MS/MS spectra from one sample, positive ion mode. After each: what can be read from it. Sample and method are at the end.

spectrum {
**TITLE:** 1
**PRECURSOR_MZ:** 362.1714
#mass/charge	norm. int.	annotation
70.066	1.00	C4H8N+
263.139	0.32	C14H19N2O3+ loss of C4H5NO2
73.066	0.15	C4H9O+
129.055	0.14	C6H9O3+
101.060	0.13	C5H9O2+
115.076	0.13	C6H11O2+
143.070	0.13
101.024	0.13	C4H5O3+
115.040	0.11	C5H7O3+
175.061	0.10	C7H11O5+
201.076	0.09	C9H13O5+
215.118	0.08	C13H15N2O+
120.081	0.07	C8H10N+
127.076	0.07	C7H11O2+
87.045	0.07	C4H7O2+
86.061	0.06	C4H8NO+
145.050	0.06	C6H9O4+
189.076	0.06	C8H13O5+
111.045	0.06	C6H7O2+
264.142	0.06
220.061	0.05	C11H10NO4+
197.094	0.05	C9H13N2O3+
}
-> Likely formula C18H23N3O5 ([M+H]+, ion C18H24N3O5+). (p = 0.80). Elutes at 3.9 min.

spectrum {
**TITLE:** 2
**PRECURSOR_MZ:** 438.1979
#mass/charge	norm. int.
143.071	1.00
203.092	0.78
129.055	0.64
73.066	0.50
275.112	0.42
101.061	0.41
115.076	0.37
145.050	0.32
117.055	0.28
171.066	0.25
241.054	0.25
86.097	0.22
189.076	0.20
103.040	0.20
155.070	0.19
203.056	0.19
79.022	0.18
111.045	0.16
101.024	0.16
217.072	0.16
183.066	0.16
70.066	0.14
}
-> Tentative formulas, best first: C18H32NO11+ 0.53. Assuming C18H32NO11+: assigned ions: 275.112 C12H19O7+, 217.072 C9H13O6+, 203.092 C9H15O5+, 203.056 C8H11O6+, 189.076 C8H13O5+, 183.066 C9H11O4+, 171.066 C8H11O4+, 155.070 C8H11O3+, 145.050 C6H9O4+, 129.055 C6H9O3+, 117.055 C5H9O3+, 115.076 C6H11O2+, 111.045 C6H7O2+, 103.040 C4H7O3+, 101.061 C5H9O2+, 101.024 C4H5O3+, 73.066 C4H9O+. Elutes at 3.9 min.

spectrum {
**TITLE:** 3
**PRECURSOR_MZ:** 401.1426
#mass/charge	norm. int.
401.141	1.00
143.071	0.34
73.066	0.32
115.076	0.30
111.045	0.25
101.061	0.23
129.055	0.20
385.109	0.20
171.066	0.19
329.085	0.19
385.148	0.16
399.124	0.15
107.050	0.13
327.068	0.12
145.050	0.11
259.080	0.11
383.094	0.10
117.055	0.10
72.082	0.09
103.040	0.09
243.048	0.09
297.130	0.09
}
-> Small ions: 117.055 C5H9O3+, 107.050 C7H7O+, 103.040 C4H7O3+, 101.061 C5H9O2+, 73.066 C4H9O+, 72.082 C4H10N+. Elutes at 3.9 min.

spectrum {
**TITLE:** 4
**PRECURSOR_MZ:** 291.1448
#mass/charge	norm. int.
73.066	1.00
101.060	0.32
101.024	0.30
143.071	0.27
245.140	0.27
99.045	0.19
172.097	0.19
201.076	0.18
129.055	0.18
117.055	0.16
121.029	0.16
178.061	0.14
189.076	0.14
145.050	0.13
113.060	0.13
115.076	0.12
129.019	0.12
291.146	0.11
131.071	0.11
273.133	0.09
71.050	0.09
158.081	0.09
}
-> Neutral losses: CH2O2 to 245.140. Tentative formulas, best first: C13H23O7+ 0.66; C14H19N4O3+ 0.34. Top candidate: [M+H]+ of C13H22O7. Assuming C13H23O7+: peaks explained: 273.133 C13H21O6+, 245.140 C12H21O5+, 201.076 C9H13O5+, 189.076 C8H13O5+, 145.050 C6H9O4+, 131.071 C6H11O3+, 129.055 C6H9O3+, 129.019 C5H5O4+, 121.029 C7H5O2+, 117.055 C5H9O3+, 115.076 C6H11O2+, 113.060 C6H9O2+, 101.060 C5H9O2+, 101.024 C4H5O3+, 99.045 C5H7O2+, 73.066 C4H9O+, 71.050 C4H7O+. Elutes at 3.9 min.

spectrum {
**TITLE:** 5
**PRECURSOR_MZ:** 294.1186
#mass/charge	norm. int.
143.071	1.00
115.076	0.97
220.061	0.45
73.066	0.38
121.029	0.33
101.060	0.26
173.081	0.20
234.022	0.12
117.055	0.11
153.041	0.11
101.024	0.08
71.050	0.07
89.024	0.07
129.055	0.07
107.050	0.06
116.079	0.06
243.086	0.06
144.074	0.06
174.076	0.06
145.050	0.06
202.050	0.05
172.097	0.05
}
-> Small ions: 117.055 C5H9O3+, 101.060 C5H9O2+, 101.024 C4H5O3+, 89.024 C3H5O3+, 73.066 C4H9O+, 71.050 C4H7O+. Elutes at 3.9 min.

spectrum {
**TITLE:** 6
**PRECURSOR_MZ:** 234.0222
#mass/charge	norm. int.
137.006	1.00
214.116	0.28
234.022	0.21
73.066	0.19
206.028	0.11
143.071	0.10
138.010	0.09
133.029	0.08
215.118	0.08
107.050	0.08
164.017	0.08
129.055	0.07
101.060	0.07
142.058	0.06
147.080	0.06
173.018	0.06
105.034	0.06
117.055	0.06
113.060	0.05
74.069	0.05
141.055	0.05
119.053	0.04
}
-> Neutral losses: CO to 206.028. Tentative formulas, best first: C11H8NO3S+ 0.43. Elutes at 3.9 min.

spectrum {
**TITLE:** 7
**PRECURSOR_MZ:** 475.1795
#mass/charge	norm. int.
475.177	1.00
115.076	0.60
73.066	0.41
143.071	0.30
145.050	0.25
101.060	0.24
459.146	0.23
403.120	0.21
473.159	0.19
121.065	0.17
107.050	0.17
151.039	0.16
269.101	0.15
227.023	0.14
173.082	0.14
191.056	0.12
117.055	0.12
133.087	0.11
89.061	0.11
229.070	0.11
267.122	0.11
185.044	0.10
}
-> Small ions: 117.055 C5H9O3+, 107.050 C7H7O+, 101.060 C5H9O2+, 89.061 C4H9O2+, 73.066 C4H9O+. Possible markers: 89.061 (polyethylene glycol unit). Elutes at 3.9 min.

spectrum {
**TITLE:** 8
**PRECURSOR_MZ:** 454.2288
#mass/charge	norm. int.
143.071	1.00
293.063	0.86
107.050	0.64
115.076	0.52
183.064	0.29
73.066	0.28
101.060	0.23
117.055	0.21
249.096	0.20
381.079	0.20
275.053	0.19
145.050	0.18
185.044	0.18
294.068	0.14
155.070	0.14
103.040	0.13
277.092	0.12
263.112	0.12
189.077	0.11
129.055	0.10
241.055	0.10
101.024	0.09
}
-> Small ions: 117.055 C5H9O3+, 103.040 C4H7O3+, 101.060 C5H9O2+, 101.024 C4H5O3+, 73.066 C4H9O+. Elutes at 3.9 min.

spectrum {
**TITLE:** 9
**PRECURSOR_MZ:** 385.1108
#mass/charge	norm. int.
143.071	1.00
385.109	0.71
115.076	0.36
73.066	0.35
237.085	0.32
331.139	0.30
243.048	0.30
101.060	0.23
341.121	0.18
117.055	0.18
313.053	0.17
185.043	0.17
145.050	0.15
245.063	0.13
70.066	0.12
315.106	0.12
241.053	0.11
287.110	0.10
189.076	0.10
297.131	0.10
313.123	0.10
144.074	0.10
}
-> Neutral losses: CO2 to 341.121. Small ions: 117.055 C5H9O3+, 101.060 C5H9O2+, 73.066 C4H9O+, 70.066 C4H8N+. Elutes at 3.9 min.

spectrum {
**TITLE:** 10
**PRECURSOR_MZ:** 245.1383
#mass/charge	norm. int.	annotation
173.081	1.00	C8H13O4+ loss of C4H8O
73.066	0.69	C4H9O+
101.024	0.48	C4H5O3+
245.139	0.12	C12H21O5+ precursor
174.084	0.10
70.066	0.06
120.081	0.04
119.034	0.03
127.076	0.03
}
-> Best ion formula, uncertain: C12H21O5+. (p = 0.59). Elutes at 3.9 min.

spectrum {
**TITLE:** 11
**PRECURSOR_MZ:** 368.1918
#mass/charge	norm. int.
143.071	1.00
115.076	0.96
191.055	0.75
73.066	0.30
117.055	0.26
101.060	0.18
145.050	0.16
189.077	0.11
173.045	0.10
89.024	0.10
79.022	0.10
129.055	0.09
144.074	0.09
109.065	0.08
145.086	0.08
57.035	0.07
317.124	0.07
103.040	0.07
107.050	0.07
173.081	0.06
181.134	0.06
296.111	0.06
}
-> Small ions: 117.055 C5H9O3+, 103.040 C4H7O3+, 101.060 C5H9O2+, 89.024 C3H5O3+, 73.066 C4H9O+, 57.035 C3H5O+. Elutes at 3.9 min.

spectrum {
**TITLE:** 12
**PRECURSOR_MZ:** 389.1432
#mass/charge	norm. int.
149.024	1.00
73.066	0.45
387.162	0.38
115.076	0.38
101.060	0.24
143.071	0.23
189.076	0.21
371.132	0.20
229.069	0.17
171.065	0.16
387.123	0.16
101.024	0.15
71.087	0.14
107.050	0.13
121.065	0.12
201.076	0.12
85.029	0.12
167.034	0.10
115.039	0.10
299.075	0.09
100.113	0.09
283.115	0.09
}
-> Small ions: 115.039 C5H7O3+, 101.060 C5H9O2+, 101.024 C4H5O3+, 100.113 C6H14N+, 85.029 C4H5O2+, 73.066 C4H9O+, 71.087 C5H11+. Elutes at 3.9 min.

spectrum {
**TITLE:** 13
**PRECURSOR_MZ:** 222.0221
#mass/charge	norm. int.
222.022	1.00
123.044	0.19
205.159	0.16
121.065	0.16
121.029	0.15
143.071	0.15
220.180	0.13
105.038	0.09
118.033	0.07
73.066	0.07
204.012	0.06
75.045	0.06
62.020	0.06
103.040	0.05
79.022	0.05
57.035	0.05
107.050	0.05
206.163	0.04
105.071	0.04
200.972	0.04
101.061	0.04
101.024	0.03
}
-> Neutral losses: H2O to 204.012. Small ions: 57.035 C3H5O+. Elutes at 3.9 min.

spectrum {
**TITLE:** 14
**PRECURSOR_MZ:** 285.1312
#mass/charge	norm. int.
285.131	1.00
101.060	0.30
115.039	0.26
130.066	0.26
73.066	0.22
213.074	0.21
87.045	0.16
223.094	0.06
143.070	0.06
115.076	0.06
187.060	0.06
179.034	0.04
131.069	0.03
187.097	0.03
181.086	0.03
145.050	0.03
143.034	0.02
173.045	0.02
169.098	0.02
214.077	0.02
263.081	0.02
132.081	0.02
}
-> Small ions: 132.081 C9H10N+, 130.066 C9H8N+, 115.039 C5H7O3+, 101.060 C5H9O2+, 87.045 C4H7O2+, 73.066 C4H9O+. Possible markers: 130.066 (indole methylene). Elutes at 3.9 min.

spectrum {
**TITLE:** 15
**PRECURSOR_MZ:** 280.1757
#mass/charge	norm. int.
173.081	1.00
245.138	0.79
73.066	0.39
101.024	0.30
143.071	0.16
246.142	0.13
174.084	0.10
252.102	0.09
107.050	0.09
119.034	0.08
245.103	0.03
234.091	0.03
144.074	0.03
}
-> Small ions: 73.066 C4H9O+. Tentative formulas, best first: C12H26NO6+ 0.12. Elutes at 3.9 min.

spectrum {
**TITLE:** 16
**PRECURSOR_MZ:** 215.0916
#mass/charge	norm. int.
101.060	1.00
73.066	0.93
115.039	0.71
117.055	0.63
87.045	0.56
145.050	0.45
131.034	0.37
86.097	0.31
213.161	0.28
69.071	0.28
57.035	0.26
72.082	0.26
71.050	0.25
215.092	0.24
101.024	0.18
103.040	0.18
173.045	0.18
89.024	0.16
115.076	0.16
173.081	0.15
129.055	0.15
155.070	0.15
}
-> Neutral losses: C2H2O to 173.081, C3H6 to 173.045, C2H4O2 to 155.070. Small ions: 117.055 C5H9O3+, 115.039 C5H7O3+, 103.040 C4H7O3+, 101.060 C5H9O2+, 101.024 C4H5O3+, 89.024 C3H5O3+, 87.045 C4H7O2+, 73.066 C4H9O+, 72.082 C4H10N+, 71.050 C4H7O+, 69.071 C5H9+, 57.035 C3H5O+. Elutes at 4.0 min.

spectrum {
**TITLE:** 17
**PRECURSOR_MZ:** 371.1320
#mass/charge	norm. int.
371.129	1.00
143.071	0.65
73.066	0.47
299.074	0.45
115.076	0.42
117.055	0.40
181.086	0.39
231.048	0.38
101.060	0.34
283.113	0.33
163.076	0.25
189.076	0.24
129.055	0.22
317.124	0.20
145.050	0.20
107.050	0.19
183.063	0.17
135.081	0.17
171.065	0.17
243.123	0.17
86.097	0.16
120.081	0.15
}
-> Small ions: 120.081 C8H10N+, 117.055 C5H9O3+, 101.060 C5H9O2+, 86.097 C5H12N+, 73.066 C4H9O+. Possible markers: 120.081 (phenylalanine immonium), 86.097 (leucine or isoleucine immonium). Elutes at 4.0 min.

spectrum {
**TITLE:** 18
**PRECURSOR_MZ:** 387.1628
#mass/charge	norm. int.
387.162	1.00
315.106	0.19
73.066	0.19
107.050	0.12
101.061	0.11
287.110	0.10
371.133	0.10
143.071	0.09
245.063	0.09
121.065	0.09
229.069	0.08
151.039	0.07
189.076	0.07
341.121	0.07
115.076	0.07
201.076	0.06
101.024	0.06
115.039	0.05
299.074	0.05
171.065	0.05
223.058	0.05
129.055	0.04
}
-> Neutral losses: C2H6O to 341.121. Small ions: 115.039 C5H7O3+, 101.061 C5H9O2+, 101.024 C4H5O3+, 73.066 C4H9O+. Elutes at 4.0 min.

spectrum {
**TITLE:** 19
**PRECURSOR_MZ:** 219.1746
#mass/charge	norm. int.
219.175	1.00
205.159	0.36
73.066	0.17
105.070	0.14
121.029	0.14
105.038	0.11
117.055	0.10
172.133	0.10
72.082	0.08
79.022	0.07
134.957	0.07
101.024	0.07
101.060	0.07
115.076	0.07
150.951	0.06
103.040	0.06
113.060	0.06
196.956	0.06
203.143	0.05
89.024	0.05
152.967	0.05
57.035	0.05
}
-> Best ion formula, uncertain: C15H23O+. Elutes at 4.0 min.

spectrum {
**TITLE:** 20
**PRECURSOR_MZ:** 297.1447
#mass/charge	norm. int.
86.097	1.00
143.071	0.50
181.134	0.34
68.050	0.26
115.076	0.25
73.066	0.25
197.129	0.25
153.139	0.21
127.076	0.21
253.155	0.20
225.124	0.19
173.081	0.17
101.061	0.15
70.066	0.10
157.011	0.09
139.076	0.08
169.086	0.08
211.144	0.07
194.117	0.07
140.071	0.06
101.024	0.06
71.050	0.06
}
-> Neutral losses: CO2 to 253.155. Tentative formulas, best first: C14H21N2O5+ 0.56. Top candidate: [M+H]+ of C14H20N2O5. Assuming C14H21N2O5+: fragments: 253.155 C13H21N2O3+, 225.124 C11H17N2O3+, 211.144 C11H19N2O2+, 197.129 C10H17N2O2+, 194.117 C11H16NO2+, 181.134 C10H17N2O+, 173.081 C8H13O4+, 169.086 C9H13O3+, 153.139 C9H17N2+, 140.071 C7H10NO2+, 139.076 C8H11O2+, 127.076 C7H11O2+, 115.076 C6H11O2+, 101.061 C5H9O2+, 101.024 C4H5O3+, 86.097 C5H12N+, 73.066 C4H9O+, 71.050 C4H7O+, 70.066 C4H8N+, 68.050 C4H6N+. Elutes at 4.0 min.

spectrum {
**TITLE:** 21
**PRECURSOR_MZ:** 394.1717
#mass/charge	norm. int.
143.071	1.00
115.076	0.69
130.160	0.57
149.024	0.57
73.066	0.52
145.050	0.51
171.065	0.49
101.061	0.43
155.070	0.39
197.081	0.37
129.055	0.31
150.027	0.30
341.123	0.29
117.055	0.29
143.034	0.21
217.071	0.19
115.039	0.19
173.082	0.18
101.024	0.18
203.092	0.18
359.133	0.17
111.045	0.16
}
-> Tentative formulas, best first: C16H28NO10+ 0.52. Assuming C16H28NO10+: assigned ions: 359.133 C16H23O9+, 341.123 C16H21O8+, 217.071 C9H13O6+, 203.092 C9H15O5+, 197.081 C10H13O4+, 173.082 C8H13O4+, 171.065 C8H11O4+, 155.070 C8H11O3+, 149.024 C8H5O3+, 145.050 C6H9O4+, 143.034 C6H7O4+, 129.055 C6H9O3+, 117.055 C5H9O3+, 115.076 C6H11O2+, 115.039 C5H7O3+, 111.045 C6H7O2+, 101.061 C5H9O2+, 101.024 C4H5O3+, 73.066 C4H9O+. Elutes at 4.0 min.

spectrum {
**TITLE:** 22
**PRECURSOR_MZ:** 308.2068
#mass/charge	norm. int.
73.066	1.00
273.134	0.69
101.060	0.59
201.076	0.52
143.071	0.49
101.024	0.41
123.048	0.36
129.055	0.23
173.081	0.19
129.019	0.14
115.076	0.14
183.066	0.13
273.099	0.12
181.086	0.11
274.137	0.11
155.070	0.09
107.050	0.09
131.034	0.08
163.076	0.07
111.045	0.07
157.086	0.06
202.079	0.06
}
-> Small ions: 107.050 C7H7O+, 101.060 C5H9O2+, 101.024 C4H5O3+, 73.066 C4H9O+. Elutes at 4.0 min.

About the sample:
Organism or sample type: Fusarium fujikuroi
Acquired on: Q Exactive
Treatment: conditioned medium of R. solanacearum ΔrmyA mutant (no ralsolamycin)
Material: culture extract
Medium: high-nitrogen ICI medium (60 mM NH4NO3)
Data set: Fusarium
